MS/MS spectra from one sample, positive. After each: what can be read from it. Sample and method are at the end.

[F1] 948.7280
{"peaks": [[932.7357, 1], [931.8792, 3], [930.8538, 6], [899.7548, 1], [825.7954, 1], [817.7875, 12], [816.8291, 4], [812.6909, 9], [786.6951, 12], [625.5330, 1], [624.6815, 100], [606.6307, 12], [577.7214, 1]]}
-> Ion formula probably C52H102NO13+. A better scan would help confirm this. It comes off at 54.7 min.

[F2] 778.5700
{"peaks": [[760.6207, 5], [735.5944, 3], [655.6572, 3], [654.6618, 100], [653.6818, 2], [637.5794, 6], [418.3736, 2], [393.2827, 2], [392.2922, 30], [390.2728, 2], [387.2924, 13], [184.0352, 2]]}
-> The ion is C45H81NO7P+. A better scan would help confirm this. Much of the strong signal is not assigned to this ion. It comes off at 54.8 min.

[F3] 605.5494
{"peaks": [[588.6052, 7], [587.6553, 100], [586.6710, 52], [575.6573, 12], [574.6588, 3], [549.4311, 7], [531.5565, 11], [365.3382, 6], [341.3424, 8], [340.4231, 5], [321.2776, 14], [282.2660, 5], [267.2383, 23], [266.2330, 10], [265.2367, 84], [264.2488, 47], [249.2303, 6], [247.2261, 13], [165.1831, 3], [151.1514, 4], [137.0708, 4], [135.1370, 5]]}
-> The ion is C39H73O4+. A better scan would help confirm this. Much of the strong signal is not assigned to this ion. It comes off at 55.0 min.

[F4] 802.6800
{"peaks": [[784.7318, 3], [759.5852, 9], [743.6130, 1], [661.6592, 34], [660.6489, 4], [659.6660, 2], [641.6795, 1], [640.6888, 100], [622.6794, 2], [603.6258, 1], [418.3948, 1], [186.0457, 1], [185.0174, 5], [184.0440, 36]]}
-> Ion formula probably C46H92NO9+. A better scan would help confirm this. Much of the strong signal is not assigned to this ion. It comes off at 55.1 min.

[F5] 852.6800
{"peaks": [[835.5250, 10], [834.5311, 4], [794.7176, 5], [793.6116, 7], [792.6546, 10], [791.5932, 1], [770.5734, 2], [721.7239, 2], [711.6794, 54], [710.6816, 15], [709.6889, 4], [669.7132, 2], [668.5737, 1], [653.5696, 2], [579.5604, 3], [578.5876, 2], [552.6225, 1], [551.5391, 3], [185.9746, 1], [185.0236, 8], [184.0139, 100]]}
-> Ion formula probably C50H95NO7P+. A better scan would help confirm this. It comes off at 55.2 min.

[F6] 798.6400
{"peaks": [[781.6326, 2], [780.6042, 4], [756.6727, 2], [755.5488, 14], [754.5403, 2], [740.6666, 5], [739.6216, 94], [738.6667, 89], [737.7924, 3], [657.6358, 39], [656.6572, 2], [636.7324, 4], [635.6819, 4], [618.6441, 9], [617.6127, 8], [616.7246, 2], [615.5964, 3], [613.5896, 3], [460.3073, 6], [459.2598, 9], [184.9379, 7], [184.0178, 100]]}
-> Ion formula probably C46H89NO7P+. A better scan would help confirm this. It comes off at 55.2 min.

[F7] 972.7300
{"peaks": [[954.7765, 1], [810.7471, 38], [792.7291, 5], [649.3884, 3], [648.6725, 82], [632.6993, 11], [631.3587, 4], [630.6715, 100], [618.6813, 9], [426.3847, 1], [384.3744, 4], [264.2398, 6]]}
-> The ion is C54H102NO13+. A better scan would help confirm this. It comes off at 55.5 min.

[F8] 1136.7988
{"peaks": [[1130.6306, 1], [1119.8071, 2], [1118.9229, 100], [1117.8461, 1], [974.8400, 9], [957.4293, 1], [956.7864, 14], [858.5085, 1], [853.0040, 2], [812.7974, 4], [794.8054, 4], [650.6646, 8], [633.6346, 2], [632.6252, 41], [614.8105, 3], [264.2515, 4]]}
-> Ion formula probably C60H114NO18+. A better scan would help confirm this. Much of the strong signal is not assigned to this ion. It comes off at 55.6 min.

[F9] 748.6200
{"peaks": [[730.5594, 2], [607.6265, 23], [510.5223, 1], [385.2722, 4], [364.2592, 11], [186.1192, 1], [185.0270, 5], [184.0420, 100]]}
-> Ion formula probably C42H87NO7P+. A better scan would help confirm this. It comes off at 55.6 min.

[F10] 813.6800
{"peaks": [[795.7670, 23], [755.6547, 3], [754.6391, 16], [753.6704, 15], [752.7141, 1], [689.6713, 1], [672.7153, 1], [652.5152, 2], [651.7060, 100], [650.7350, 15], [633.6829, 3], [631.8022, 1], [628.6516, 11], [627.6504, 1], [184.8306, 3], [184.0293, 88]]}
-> Ion formula probably C47H94N2O6P+. A better scan would help confirm this. It comes off at 55.6 min.

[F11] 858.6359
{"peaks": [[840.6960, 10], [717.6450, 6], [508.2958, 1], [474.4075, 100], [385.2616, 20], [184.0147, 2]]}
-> The ion is C51H89NO7P+. Class: Glycerophospholipids. A better scan would help confirm this. It comes off at 55.7 min.

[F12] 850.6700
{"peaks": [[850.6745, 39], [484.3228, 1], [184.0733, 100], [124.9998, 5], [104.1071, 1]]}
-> Ion formula probably C50H93NO7P+. A better scan would help confirm this. It comes off at 55.7 min.

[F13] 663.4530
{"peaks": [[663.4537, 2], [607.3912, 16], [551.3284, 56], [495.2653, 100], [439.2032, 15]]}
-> Peaks explained: 607.3912 C38H56O4P+, 551.3284 C34H48O4P+, 495.2653 C30H40O4P+, 439.2032 C26H32O4P+. [M+H]+ of C42H63O4P; probably Tris(2,4-di-tert-butylphenyl)phosphate, CC(C)(C)c1ccc(OP(=O)(Oc2ccc(C(C)(C)C)cc2C(C)(C)C)Oc2ccc(C(C)(C)C)cc2C(C)(C)C)c(C(C)(C)C)c1 or a near isomer. It comes off at 55.8 min.
Possible structures for C42H63O4P [M+H]+ (probability): Tris(2,4-di-tert-butylphenyl)phosphate, CC(C)(C)c1ccc(OP(=O)(Oc2ccc(C(C)(C)C)cc2C(C)(C)C)Oc2ccc(C(C)(C)C)cc2C(C)(C)C)c(C(C)(C)C)c1 (0.40) | tris(3,5-ditert-butylphenyl) phosphate, CC(C)(C)c1cc(OP(=O)(Oc2cc(C(C)(C)C)cc(C(C)(C)C)c2)Oc2cc(C(C)(C)C)cc(C(C)(C)C)c2)cc(C(C)(C)C)c1 (0.04) | none of these (0.56)

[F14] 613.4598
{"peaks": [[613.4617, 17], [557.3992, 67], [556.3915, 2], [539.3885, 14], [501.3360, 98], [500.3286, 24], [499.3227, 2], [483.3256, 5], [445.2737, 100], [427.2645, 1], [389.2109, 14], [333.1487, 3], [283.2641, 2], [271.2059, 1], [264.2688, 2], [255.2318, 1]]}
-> Formula candidates: C42H61O3+ (score 0.75, explains 97%). Top candidate: [M+H]+ of C42H60O3. Under C42H61O3+: assigned ions: 557.3992 C38H53O3+, 501.3360 C34H45O3+, 445.2737 C30H37O3+, 389.2109 C26H29O3+. Precursor loses C4H8 to 557.3992. It comes off at 55.9 min.

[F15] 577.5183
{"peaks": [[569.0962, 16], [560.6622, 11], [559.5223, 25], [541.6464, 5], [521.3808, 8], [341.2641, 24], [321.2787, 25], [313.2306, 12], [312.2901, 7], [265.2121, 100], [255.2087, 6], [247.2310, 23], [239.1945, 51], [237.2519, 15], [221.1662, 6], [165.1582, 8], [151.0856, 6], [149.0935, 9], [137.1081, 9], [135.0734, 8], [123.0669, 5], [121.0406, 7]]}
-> Ion formula probably C37H69O4+. A better scan would help confirm this. Much of the strong signal is not assigned to this ion. It comes off at 56.0 min.

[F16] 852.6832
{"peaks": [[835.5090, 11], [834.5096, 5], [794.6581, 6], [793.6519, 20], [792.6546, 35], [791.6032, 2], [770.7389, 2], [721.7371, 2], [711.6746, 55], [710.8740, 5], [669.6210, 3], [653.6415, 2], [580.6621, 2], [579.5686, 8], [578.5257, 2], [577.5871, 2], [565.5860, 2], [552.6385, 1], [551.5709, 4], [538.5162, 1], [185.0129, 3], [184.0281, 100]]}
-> Ion formula probably C50H95NO7P+. A better scan would help confirm this. It comes off at 56.2 min.

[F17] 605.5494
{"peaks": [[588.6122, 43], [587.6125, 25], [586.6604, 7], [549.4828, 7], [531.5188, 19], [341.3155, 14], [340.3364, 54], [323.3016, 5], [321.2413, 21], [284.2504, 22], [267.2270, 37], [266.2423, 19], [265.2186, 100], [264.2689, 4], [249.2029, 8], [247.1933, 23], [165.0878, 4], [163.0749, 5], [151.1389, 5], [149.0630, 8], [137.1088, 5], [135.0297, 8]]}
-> The ion is C39H73O4+. A better scan would help confirm this. It comes off at 56.2 min.

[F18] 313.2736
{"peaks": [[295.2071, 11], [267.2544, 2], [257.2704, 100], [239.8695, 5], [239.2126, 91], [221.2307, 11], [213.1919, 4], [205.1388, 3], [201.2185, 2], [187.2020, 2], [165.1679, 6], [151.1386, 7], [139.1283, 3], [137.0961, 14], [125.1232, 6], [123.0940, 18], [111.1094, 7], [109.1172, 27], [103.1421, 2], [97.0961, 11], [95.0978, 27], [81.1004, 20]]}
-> The ion is C19H37O3+. A better scan would help confirm this. Much of the strong signal is not assigned to this ion. It comes off at 56.6 min.

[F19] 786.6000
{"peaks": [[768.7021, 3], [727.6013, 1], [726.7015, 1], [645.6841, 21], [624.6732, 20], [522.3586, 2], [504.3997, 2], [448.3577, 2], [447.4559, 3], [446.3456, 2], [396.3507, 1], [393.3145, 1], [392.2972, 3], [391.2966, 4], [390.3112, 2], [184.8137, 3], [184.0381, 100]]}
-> Ion formula probably C44H85NO8P+. A better scan would help confirm this. It comes off at 56.6 min.

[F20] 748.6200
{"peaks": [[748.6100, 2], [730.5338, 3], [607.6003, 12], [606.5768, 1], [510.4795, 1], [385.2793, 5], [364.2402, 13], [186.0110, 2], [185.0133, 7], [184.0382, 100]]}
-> Ion formula probably C42H87NO7P+. A better scan would help confirm this. It comes off at 56.6 min.

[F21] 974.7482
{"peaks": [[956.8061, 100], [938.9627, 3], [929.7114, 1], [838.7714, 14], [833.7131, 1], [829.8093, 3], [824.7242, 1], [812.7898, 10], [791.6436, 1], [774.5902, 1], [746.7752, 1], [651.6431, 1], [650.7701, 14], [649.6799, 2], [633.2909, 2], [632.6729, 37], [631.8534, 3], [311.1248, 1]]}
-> Ion formula probably C54H104NO13+. A better scan would help confirm this. Much of the strong signal is not assigned to this ion. It comes off at 56.6 min.

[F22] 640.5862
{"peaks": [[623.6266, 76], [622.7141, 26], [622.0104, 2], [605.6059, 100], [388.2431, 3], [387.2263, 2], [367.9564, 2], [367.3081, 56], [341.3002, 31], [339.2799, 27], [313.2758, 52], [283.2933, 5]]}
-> The ion is C39H78NO5+. Much of the strong signal is not assigned to this ion. It comes off at 56.7 min.

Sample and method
Sample origin: Homo sapiens
Mass spectrometer: LTQ Orbitrap Velos
Preparation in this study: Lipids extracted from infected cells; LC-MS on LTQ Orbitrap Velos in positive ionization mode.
Strain: 2B4
Method: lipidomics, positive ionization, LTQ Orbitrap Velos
Dose: MOI 5
Time: 48 h post-infection
Treatment: icSARS-CoV delta ORF6 mutant infection
Material: cells
Dataset: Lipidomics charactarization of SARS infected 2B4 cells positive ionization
Tags: proteomics
Accession: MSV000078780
